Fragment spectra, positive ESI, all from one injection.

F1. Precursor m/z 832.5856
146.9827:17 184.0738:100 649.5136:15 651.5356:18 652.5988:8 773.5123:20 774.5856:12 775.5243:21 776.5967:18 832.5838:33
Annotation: Tentatively the lipid PC 40:7 (C48H82NO8P, [M+H]+). Estimated probability 0.56. Elutes at 541 s.
Fragment ions: 773.5123: C45H74O8P+ loss of C3H9N | 776.5967: C46H83NO6P+ loss of C2O2 | 832.5838: precursor

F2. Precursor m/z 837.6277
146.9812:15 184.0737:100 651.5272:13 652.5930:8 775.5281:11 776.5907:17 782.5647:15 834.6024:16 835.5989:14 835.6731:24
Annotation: Tentatively the lipid SM 41:2;O2 (C46H91N2O6P, [M+K]+). This ion alone may not settle the call. Estimated probability 0.58. Elutes at 544 s.

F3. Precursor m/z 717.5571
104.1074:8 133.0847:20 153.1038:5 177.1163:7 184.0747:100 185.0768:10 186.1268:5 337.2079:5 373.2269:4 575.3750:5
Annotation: Best ion formula, uncertain: C39H78N2O7P+. Elutes at 545 s.
Fragment ions: 104.1074: C5H14NO+ | 373.2269: C18H34N2O4P+

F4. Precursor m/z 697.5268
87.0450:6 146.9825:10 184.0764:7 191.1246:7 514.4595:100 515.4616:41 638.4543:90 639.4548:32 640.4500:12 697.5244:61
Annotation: The ion is C37H75N2NaO6P+. Elutes at 549 s.

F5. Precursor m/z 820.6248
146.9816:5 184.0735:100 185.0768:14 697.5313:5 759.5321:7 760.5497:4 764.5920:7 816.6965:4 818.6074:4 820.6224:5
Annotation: Likely formula C48H86NO7P ([M+H]+, ion C48H87NO7P+). Likely class: Glycerophospholipids. Estimated probability 0.86. Elutes at 549 s.

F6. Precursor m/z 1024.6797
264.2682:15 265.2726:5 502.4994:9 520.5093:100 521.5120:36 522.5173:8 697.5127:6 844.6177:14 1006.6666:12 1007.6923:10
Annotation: The ion is C52H98NO18+. A better scan would help confirm this. Some main peaks are unassigned, so the spectrum may be mixed. Elutes at 554 s.

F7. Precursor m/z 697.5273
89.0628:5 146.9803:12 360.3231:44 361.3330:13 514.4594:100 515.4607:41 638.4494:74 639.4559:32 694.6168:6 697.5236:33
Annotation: The ion is C37H75N2NaO6P+. Elutes at 555 s.

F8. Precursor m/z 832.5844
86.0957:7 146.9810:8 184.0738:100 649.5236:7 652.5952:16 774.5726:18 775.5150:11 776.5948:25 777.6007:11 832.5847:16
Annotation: Likely formula C48H82NO8P ([M+H]+, ion C48H83NO8P+). A better scan would help confirm this. Estimated probability 0.71. Elutes at 557 s.
Fragment ions: 775.5150: C44H74NO8P+• | 832.5847: precursor

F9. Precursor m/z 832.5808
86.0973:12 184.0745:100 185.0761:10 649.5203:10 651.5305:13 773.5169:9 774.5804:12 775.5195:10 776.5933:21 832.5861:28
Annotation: Unassigned. Elutes at 558 s.

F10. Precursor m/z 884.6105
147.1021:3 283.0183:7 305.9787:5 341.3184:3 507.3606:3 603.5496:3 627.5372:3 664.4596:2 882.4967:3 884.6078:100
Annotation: The ion is C46H87NNaO13+. This ion alone may not settle the call. Elutes at 568 s.

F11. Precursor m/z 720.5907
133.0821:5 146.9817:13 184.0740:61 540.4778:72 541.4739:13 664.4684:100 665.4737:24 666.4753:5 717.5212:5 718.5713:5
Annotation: Best ion formula, uncertain: C40H83NO7P+. A better scan would help confirm this. Elutes at 573 s.

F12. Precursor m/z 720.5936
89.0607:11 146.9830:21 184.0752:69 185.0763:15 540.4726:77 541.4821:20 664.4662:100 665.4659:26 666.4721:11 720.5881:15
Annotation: The ion is C40H83NO7P+. A better scan would help confirm this. Elutes at 576 s.

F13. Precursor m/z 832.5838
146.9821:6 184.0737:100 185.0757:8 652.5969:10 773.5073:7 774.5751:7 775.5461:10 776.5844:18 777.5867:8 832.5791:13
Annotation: Likely formula C48H82NO8P ([M+H]+, ion C48H83NO8P+). Likely class: Glycerophospholipids. A better scan would help confirm this. Estimated probability 0.83. Elutes at 576 s.

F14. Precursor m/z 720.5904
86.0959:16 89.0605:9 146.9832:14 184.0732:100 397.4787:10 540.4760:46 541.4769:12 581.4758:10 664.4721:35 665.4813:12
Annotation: Best ion formula, uncertain: C40H83NO7P+. A better scan would help confirm this. Elutes at 584 s.

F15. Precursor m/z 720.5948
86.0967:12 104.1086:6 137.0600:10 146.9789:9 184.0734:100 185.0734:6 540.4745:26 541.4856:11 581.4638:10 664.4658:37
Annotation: Best ion formula, uncertain: C40H83NO7P+. A better scan would help confirm this. Estimated probability 0.60. Elutes at 589 s.
Fragment ions: 86.0967: C5H12N+ | 137.0600: C8H9O2+

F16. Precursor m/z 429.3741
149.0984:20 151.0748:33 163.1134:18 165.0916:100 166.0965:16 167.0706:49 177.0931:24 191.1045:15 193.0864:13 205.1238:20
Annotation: The ion is C29H49O2+. A better scan would help confirm this. Some main peaks are unassigned, so the spectrum may be mixed. Elutes at 600 s.

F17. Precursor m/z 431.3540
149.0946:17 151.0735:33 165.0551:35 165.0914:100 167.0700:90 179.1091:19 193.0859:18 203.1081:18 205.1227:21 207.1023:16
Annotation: Not annotated. Elutes at 601 s.

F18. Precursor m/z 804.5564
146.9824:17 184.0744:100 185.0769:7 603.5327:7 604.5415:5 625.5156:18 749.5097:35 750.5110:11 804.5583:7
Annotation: Probably PC 38:7, C46H78NO8P, as [M+H]+. A better scan would help confirm this. Estimated probability 0.88. Elutes at 608 s.

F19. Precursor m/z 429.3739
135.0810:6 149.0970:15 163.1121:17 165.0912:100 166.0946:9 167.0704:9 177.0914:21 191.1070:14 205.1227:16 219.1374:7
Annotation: Likely formula C29H48O2 ([M+H]+, ion C29H49O2+). Likely class: Prenol lipids. Estimated probability 0.71. Elutes at 608 s.
Fragment ions: 135.0810: C9H11O+ | 149.0970: C10H13O+ | 163.1121: C11H15O+ | 165.0912: C10H13O2+ | 177.0914: C11H13O2+ | 191.1070: C12H15O2+ | 205.1227: C13H17O2+
Possible structures for C29H48O2 [M+H]+ (probability): C=C(C)CCCC(C)CCCC(C)CCCC1(C)CCc2c(C)c(O)c(C)c(C)c2O1 0.30 | C=C(C)C(CCC(C)CCCC(C)C)CCC1(C)CCc2c(C)c(O)c(C)c(C)c2O1 0.03 | other 0.67

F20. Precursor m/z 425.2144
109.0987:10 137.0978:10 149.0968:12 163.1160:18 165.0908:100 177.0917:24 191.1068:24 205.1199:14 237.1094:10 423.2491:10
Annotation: By mass alone: 149.0968 C10H13O+. Elutes at 611 s.

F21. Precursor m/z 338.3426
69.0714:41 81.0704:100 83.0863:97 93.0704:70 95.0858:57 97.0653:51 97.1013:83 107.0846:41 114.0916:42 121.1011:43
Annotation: Likely formula C22H43NO ([M+H]+, ion C22H44NO+). Likely class: Fatty Acyls. Estimated probability 0.93. Elutes at 618 s.
Fragment ions: 81.0704: C6H9+ | 83.0863: C6H11+ | 93.0704: C7H9+ | 95.0858: C7H11+ | 97.0653: C6H9O+ | 97.1013: C7H13+ | 114.0916: C6H12NO+ | 121.1011: C9H13+

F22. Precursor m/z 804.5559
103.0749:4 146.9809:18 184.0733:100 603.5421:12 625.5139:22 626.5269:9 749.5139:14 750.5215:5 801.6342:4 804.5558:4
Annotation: Tentatively the lipid PC 38:7 (C46H78NO8P, [M+H]+). This spectrum alone may not be enough to confirm it. Estimated probability 0.61. Elutes at 625 s.
Fragment ions: 103.0749: C5H11O2+ | 749.5139: C43H74O8P+ loss of C3H5N | 804.5558: precursor

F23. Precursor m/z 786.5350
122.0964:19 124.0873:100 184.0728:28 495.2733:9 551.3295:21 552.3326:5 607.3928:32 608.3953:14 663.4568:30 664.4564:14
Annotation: By mass alone: 124.0873 C6H10N3+, 122.0964 C8H12N+. Elutes at 676 s.

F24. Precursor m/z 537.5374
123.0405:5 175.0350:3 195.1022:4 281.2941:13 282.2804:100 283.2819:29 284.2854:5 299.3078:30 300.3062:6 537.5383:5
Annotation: Likely formula C34H68N2O2 ([M+H]+, ion C34H69N2O2+). A better scan would help confirm this. Estimated probability 0.93. Elutes at 686 s.
Fragment ions: 282.2804: C18H36NO+ | 299.3078: C18H39N2O+ | 537.5383: precursor
Possible structures for C34H68N2O2 [M+H]+ (probability): N-[2-(hexadecanoylamino)ethyl]hexadecanamide, CCCCCCCCCCCCCCCC(=O)NCCNC(=O)CCCCCCCCCCCCCCC 0.45 | other 0.55

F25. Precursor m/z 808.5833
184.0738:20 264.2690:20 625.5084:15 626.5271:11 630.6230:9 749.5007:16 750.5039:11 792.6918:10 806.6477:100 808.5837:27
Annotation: Best ion formula, uncertain: C44H84NNaO8P+. This ion alone may not settle the call. Elutes at 705 s.

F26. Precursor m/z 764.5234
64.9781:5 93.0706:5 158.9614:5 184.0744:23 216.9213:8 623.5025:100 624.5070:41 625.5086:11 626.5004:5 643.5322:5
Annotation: The ion is C43H75NO8P+. Elutes at 723 s.

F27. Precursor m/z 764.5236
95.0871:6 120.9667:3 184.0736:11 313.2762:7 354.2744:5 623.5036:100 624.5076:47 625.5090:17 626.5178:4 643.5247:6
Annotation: The ion is C43H75NO8P+. Elutes at 724 s.

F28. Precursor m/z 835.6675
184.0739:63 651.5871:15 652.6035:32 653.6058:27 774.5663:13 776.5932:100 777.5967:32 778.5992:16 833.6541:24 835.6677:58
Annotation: Likely formula C47H93N2O6P ([M+Na]+, ion C47H93N2NaO6P+). Likely class: Sphingolipids. Estimated probability 0.88. Elutes at 725 s.
Fragment ions: 776.5932: C44H84NNaO6P+ loss of C3H9N | 835.6677: precursor

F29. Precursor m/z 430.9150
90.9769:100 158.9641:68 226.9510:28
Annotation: Likely salt cluster ion: C6H6O12Na7+. Estimated probability 0.84. Elutes at 728 s.

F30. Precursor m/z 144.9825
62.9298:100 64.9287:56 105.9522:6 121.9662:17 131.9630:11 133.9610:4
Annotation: Likely inorganic or metal-containing ion. Estimated probability 0.80. Elutes at 730 s.

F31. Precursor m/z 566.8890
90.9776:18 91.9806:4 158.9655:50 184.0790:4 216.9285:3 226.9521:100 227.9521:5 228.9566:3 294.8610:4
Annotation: Likely inorganic or metal-containing ion. Estimated probability 0.80. Elutes at 730 s.

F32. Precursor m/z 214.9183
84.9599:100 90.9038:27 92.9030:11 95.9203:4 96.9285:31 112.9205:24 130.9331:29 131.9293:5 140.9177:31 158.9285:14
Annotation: Likely inorganic or metal-containing ion. Estimated probability 0.80. Elutes at 735 s.

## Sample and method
Source: Homo sapiens
MS platform: maXis
Material: blood serum
Clinical group: inflammatory bowel disease
Project: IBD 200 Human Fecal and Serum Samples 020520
